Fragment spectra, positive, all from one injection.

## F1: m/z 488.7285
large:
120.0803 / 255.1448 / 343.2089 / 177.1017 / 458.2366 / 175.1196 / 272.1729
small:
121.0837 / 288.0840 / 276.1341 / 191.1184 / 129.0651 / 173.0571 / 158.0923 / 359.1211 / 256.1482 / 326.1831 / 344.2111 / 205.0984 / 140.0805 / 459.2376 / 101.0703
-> Low-mass fragments fit 129.0651 C5H9N2O2+. Retention 2.5 min.

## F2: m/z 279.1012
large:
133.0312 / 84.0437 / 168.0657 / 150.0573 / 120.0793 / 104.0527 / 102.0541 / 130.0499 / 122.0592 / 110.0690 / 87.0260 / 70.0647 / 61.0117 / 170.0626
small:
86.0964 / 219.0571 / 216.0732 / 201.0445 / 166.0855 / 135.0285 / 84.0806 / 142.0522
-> Neutral losses: C5H7NO3 to 150.0573. Fragments: 168.0657 C8H10NO3+, 150.0573 C5H12NO2S+, 133.0312 C5H9O2S+, 84.0437 C4H6NO+. Likely gamma-Glutamylmethionine, CSCCC(NC(=O)CCC(N)C(=O)O)C(=O)O (C10H18N2O5S, [M+H]+). Class: Carboxylic acids and derivatives. Estimated probability 0.77. Retention 0.5 min.
Chance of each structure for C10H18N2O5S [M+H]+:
- 0.77 gamma-Glutamylmethionine, CSCCC(NC(=O)CCC(N)C(=O)O)C(=O)O
- 0.23 none of these

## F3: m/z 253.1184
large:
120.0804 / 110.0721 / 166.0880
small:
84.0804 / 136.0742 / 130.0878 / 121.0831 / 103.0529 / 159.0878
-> Tentatively Ser-phe, NC(CO)C(=O)NC(Cc1ccccc1)C(=O)O or a related isomer (C12H16N2O4, [M+H]+). Class: Carboxylic acids and derivatives. Estimated probability 0.66. Retention 0.9 min.
Chance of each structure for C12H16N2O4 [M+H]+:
- 0.66 Ser-phe, NC(CO)C(=O)NC(Cc1ccccc1)C(=O)O
- 0.34 none of these

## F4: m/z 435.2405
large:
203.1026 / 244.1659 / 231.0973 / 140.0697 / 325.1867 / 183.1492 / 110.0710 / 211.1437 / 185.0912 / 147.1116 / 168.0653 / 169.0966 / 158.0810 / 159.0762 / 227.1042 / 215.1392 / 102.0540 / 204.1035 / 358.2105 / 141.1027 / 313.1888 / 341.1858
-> Probably not a sample metabolite as such: magnesium adduct ion, MgC15H38N3O8Na+. Estimated probability 0.59. Retention 2.3 min.

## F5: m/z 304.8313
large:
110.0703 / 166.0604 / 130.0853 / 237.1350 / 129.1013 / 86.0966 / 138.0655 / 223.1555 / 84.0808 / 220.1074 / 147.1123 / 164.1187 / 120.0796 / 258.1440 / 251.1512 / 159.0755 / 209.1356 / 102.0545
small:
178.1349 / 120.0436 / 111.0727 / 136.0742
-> Low-mass fragments fit 102.0545 C4H8NO2+, 86.0966 C5H12N+, 84.0808 C5H10N+. Retention 2.4 min.

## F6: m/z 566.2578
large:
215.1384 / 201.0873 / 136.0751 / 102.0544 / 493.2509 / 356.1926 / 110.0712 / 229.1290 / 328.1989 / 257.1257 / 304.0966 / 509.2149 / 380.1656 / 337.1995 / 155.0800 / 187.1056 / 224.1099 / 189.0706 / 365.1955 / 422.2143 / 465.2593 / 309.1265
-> Low-mass fragments fit 136.0751 C8H10NO+, 102.0544 C4H8NO2+. Retention 2.6 min.

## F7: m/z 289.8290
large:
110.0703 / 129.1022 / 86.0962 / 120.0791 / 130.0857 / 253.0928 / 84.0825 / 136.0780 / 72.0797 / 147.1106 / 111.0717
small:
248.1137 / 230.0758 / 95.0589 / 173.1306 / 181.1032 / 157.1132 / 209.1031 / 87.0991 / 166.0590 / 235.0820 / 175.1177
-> Low-mass fragments fit 86.0962 C5H12N+. Retention 2.3 min.

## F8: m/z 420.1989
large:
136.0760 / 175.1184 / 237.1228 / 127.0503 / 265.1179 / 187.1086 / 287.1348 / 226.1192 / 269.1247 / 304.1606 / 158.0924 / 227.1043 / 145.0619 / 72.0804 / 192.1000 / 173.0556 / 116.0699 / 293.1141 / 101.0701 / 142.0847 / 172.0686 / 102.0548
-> Low-mass fragments fit 136.0760 C8H10NO+, 116.0699 C5H10NO2+, 102.0548 C4H8NO2+, 101.0701 C4H9N2O+, 72.0804 C4H10N+. Retention 1.0 min.

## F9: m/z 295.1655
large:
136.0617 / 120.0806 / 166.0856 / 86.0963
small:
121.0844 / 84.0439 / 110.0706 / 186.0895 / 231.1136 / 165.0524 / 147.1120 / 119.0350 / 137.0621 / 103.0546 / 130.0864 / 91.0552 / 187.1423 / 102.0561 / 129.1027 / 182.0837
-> Tentatively H-Leu-Tyr-OH, CC(C)CC(N)C(=O)NC(Cc1ccc(O)cc1)C(=O)O or a related isomer (C15H22N2O4, [M+H]+). Class: Carboxylic acids and derivatives. A better scan would help confirm this. Estimated probability 0.53. Retention 1.1 min.
Chance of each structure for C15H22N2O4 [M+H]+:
- 0.53 H-Leu-Tyr-OH, CC(C)CC(N)C(=O)NC(Cc1ccc(O)cc1)C(=O)O
- 0.08 Ile-Tyr, CCC(C)C(N)C(=O)NC(Cc1ccc(O)cc1)C(=O)O
- 0.39 none of these

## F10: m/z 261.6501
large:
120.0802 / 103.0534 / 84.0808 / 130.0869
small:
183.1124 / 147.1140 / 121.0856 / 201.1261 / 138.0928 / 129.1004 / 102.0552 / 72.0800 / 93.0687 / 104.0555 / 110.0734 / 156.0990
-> Unassigned. Retention 1.8 min.

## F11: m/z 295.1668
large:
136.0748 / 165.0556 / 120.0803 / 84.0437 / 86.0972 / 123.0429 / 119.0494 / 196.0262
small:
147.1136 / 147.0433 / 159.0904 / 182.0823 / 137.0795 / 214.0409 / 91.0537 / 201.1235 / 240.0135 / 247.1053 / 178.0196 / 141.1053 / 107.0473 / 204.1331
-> Likely H-Leu-Tyr-OH, CC(C)CC(N)C(=O)NC(Cc1ccc(O)cc1)C(=O)O or a close isomer (C15H22N2O4, [M+H]+). Class: Carboxylic acids and derivatives. A better scan would help confirm this. Estimated probability 0.75. Retention 1.2 min.
Chance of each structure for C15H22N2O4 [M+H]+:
- 0.46 H-Leu-Tyr-OH, CC(C)CC(N)C(=O)NC(Cc1ccc(O)cc1)C(=O)O
- 0.07 Ile-Tyr, CCC(C)C(N)C(=O)NC(Cc1ccc(O)cc1)C(=O)O
- 0.47 none of these

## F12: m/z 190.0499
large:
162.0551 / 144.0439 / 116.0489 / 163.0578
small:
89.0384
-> Neutral losses: CO to 162.0551, CH2O2 to 144.0439, C2H2O3 to 116.0489. Likely Kynurenic acid, O=C(O)c1cc(=O)c2ccccc2[nH]1 (C10H7NO3, [M+H]+). Class: Quinolines and derivatives. Estimated probability 0.80. Retention 1.4 min.
Chance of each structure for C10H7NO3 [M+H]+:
- 0.80 Kynurenic acid, O=C(O)c1cc(=O)c2ccccc2[nH]1
- 0.05 8-hydroxy-2-quinolinecarboxylic acid, O=C(O)c1ccc2cccc(O)c2n1
- 0.15 none of these

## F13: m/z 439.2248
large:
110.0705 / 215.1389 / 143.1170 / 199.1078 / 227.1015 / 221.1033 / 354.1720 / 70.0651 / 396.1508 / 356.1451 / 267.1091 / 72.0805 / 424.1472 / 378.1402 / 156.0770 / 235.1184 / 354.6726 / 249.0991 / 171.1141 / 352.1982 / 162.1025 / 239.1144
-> Low-mass fragments fit 110.0705 C5H8N3+, 72.0805 C4H10N+, 70.0651 C4H8N+. Retention 2.3 min.

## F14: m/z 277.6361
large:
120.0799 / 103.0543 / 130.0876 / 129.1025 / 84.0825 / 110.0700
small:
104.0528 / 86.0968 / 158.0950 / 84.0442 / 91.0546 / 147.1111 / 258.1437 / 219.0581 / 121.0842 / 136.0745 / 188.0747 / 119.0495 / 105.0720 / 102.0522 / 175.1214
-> No annotation. Retention 0.9 min.

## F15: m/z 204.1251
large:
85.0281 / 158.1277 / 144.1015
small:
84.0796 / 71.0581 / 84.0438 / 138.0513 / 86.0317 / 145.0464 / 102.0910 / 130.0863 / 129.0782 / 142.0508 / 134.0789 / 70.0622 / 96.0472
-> Ion formula probably C9H18NO4+. Estimated probability 0.90. Retention 0.3 min.

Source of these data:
Organism: Mus musculus
Instrument: impact
Preparation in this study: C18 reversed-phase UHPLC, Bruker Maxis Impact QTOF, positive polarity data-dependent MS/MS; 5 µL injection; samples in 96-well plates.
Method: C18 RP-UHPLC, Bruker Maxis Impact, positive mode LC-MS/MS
Tags: GNPS, Metabolomics, mus musculus
MassIVE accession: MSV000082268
